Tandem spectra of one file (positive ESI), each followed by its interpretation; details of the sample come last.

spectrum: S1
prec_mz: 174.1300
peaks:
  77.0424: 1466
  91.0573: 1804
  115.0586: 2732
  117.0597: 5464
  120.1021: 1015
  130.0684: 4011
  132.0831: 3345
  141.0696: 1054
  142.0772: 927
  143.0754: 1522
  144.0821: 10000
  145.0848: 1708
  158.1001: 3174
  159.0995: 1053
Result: Tentative composition C12H16N+. A better scan would help confirm this. Some main peaks are unassigned, so the spectrum may be mixed. It comes off at 412 s.

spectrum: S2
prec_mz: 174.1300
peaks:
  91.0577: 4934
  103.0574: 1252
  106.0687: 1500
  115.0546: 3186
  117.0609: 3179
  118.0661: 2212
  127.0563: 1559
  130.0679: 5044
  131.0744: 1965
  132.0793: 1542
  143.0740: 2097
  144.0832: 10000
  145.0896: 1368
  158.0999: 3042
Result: Tentative composition C12H16N+. A better scan would help confirm this. Some main peaks are unassigned, so the spectrum may be mixed. It comes off at 418 s.

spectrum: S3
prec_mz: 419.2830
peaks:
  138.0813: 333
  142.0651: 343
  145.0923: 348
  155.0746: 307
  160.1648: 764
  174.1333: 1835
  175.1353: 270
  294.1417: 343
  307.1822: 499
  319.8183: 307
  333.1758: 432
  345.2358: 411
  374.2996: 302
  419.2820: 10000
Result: Tentative composition C25H39O5+. A better scan would help confirm this. It comes off at 420 s.

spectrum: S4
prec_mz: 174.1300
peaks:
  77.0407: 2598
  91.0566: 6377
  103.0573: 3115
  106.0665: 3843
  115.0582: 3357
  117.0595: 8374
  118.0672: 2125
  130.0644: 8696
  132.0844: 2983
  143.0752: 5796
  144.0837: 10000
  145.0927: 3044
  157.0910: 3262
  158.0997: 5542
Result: Tentative composition C12H16N+. A better scan would help confirm this. Some main peaks are unassigned, so the spectrum may be mixed. It comes off at 407 s.

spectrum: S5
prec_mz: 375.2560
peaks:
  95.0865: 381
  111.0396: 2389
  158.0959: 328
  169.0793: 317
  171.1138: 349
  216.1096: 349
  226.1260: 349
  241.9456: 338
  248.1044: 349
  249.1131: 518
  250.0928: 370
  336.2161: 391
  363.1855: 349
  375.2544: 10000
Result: Tentative composition C23H35O4+. It comes off at 420 s.

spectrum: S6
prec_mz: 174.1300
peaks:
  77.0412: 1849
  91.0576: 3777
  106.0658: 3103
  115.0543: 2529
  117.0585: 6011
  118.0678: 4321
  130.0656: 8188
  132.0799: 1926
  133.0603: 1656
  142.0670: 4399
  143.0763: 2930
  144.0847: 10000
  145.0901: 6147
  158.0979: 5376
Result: Tentative composition C12H16N+. A better scan would help confirm this. Some main peaks are unassigned, so the spectrum may be mixed. It comes off at 413 s.

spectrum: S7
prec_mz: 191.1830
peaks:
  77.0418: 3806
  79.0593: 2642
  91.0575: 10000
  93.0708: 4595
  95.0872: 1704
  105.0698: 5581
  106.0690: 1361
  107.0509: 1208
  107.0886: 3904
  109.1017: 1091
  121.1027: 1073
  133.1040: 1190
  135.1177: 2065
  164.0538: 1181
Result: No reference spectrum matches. No confident formula. It comes off at 407 s.

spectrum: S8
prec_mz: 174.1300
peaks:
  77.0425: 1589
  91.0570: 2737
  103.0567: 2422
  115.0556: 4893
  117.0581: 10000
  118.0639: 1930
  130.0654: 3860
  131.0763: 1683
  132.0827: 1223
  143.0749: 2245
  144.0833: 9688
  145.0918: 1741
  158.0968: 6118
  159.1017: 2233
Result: Tentative composition C12H16N+. A better scan would help confirm this. It comes off at 415 s.

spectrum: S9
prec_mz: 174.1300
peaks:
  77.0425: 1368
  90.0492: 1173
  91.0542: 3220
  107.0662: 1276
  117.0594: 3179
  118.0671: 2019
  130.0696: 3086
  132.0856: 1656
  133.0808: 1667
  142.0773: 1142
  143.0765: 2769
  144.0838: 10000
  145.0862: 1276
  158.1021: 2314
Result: Tentative composition C12H16N+. A better scan would help confirm this. Some main peaks are unassigned, so the spectrum may be mixed. It comes off at 412 s.

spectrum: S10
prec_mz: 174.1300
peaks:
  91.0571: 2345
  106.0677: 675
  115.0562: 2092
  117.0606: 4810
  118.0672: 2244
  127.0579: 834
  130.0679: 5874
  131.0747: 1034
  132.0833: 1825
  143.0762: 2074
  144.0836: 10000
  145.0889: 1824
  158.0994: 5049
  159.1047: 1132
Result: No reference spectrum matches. No confident formula. Precursor loses C3H6 to 132.0833, C4H8 to 118.0672, C3H9N to 115.0562. It comes off at 420 s.

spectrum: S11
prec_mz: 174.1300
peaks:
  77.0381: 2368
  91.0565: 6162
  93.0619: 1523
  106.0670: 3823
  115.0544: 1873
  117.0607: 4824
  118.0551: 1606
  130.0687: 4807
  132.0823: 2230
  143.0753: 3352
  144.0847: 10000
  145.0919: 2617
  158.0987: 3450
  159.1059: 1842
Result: Tentative composition C12H16N+. A better scan would help confirm this. Some main peaks are unassigned, so the spectrum may be mixed. It comes off at 409 s.

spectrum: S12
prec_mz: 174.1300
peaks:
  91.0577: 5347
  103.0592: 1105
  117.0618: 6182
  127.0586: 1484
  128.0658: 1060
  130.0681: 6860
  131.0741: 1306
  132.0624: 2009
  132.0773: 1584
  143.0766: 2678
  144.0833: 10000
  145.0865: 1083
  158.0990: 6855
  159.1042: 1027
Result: Tentative composition C12H16N+. A better scan would help confirm this. Some main peaks are unassigned, so the spectrum may be mixed. It comes off at 411 s.

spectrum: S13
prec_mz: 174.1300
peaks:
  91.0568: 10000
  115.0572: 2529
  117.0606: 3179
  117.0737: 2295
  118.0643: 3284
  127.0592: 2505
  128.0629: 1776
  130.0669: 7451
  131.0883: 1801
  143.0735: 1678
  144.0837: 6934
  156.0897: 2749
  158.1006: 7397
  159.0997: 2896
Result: Tentative composition C12H16N+. A better scan would help confirm this. Some main peaks are unassigned, so the spectrum may be mixed. It comes off at 402 s.

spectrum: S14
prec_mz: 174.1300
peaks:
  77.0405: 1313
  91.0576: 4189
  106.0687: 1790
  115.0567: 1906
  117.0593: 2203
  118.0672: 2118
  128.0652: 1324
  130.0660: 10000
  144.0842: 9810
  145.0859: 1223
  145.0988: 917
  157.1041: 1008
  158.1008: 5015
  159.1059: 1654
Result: Tentative composition C12H16N+. A better scan would help confirm this. Some main peaks are unassigned, so the spectrum may be mixed. It comes off at 410 s.

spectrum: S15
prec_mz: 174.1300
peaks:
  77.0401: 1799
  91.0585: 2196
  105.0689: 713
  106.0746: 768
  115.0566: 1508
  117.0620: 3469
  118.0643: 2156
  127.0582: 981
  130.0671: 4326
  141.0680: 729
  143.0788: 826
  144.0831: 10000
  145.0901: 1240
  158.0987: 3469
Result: Tentative composition C12H16N+. A better scan would help confirm this. Some main peaks are unassigned, so the spectrum may be mixed. It comes off at 405 s.

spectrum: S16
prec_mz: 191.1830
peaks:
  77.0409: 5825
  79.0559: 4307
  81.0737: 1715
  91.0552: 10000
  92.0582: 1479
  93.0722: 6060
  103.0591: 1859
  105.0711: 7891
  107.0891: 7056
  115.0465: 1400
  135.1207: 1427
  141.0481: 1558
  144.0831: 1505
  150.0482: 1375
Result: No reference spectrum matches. No confident formula. Precursor loses C4H8 to 135.1207. It comes off at 407 s.

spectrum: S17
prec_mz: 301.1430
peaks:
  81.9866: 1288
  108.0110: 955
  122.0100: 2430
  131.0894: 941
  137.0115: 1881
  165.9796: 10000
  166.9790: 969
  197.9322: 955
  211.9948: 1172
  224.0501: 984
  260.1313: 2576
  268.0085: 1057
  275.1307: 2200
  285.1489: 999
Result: Tentative composition C16H22NaO4+. Some main peaks are unassigned, so the spectrum may be mixed. It comes off at 398 s.

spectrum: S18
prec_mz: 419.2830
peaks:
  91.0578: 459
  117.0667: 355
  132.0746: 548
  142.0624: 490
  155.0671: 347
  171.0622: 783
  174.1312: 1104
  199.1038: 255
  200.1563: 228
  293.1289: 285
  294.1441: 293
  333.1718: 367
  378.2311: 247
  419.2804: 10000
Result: Tentative composition C25H39O5+. A better scan would help confirm this. It comes off at 419 s.

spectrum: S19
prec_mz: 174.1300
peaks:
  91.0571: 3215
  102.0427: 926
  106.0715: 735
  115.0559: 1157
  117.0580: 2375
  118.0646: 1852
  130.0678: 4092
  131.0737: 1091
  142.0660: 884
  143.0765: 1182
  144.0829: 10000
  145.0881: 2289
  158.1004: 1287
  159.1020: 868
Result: Tentative composition C12H16N+. A better scan would help confirm this. Some main peaks are unassigned, so the spectrum may be mixed. It comes off at 414 s.

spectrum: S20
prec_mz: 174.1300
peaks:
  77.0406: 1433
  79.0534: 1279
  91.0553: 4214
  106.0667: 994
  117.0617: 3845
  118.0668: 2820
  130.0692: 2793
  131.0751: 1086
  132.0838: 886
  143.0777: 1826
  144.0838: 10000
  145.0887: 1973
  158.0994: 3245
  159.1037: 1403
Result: Tentative composition C12H16N+. A better scan would help confirm this. Some main peaks are unassigned, so the spectrum may be mixed. It comes off at 406 s.

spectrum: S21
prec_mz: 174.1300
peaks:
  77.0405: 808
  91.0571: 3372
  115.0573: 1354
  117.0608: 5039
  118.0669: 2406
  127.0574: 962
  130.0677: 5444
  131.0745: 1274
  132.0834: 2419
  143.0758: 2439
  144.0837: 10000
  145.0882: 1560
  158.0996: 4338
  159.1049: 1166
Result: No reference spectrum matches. No confident formula. Precursor loses C3H6 to 132.0834. It comes off at 420 s.

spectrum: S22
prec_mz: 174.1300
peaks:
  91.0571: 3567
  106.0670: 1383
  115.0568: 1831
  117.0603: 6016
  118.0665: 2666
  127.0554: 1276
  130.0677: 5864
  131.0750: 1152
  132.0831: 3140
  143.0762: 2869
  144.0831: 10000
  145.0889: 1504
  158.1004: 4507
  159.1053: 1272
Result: Tentative composition C12H16N+. A better scan would help confirm this. Some main peaks are unassigned, so the spectrum may be mixed. It comes off at 419 s.

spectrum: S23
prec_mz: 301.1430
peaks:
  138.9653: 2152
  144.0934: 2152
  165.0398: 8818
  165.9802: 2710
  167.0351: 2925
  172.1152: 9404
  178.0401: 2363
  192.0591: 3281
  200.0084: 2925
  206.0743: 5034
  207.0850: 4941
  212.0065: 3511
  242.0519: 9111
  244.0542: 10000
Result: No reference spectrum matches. No confident formula. It comes off at 403 s.

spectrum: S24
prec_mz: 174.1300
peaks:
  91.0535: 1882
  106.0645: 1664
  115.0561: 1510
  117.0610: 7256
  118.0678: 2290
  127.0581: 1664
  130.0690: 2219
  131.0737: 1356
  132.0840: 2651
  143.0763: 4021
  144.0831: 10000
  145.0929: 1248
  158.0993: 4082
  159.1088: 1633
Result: Tentative composition C12H16N+. A better scan would help confirm this. Some main peaks are unassigned, so the spectrum may be mixed. It comes off at 404 s.

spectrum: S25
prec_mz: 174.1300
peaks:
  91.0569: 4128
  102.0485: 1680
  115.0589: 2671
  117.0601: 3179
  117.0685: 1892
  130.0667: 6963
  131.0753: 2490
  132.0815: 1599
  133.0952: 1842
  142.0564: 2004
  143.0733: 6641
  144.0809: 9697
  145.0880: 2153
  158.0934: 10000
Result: Tentative composition C12H16N+. A better scan would help confirm this. Some main peaks are unassigned, so the spectrum may be mixed. It comes off at 403 s.

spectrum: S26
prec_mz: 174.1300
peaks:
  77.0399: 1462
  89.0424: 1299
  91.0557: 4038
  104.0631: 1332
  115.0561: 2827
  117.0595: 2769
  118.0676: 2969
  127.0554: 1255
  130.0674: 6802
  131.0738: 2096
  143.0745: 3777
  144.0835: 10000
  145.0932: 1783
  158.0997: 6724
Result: Tentative composition C12H16N+. A better scan would help confirm this. Some main peaks are unassigned, so the spectrum may be mixed. It comes off at 405 s.

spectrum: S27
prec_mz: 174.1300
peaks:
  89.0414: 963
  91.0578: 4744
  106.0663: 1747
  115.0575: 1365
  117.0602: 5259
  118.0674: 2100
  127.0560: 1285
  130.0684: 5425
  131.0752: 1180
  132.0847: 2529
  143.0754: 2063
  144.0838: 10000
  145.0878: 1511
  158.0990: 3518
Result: Tentative composition C12H16N+. A better scan would help confirm this. Some main peaks are unassigned, so the spectrum may be mixed. It comes off at 419 s.

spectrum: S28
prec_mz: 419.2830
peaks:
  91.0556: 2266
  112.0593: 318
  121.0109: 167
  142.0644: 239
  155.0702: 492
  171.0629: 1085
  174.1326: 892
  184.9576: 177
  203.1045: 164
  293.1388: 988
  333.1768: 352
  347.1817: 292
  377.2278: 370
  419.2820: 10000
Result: Tentative composition C25H39O5+. A better scan would help confirm this. It comes off at 416 s.

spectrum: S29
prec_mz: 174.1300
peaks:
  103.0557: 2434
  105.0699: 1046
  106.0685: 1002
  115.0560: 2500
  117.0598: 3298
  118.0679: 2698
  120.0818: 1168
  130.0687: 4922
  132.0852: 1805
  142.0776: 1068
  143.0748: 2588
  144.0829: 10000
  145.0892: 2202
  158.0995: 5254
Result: Tentative composition C12H16N+. A better scan would help confirm this. Some main peaks are unassigned, so the spectrum may be mixed. It comes off at 409 s.

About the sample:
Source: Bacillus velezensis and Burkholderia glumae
MS platform: Xevo G2 Q-Tof
Preparation in this study: Extracts from agar cultures analysed by LC-MS on a Xevo G2 Q-Tof, centroid data; three injections per sample.
Sample: treatment: co-culture with B. glumae; setting: co-culture zone, pathogen side
Data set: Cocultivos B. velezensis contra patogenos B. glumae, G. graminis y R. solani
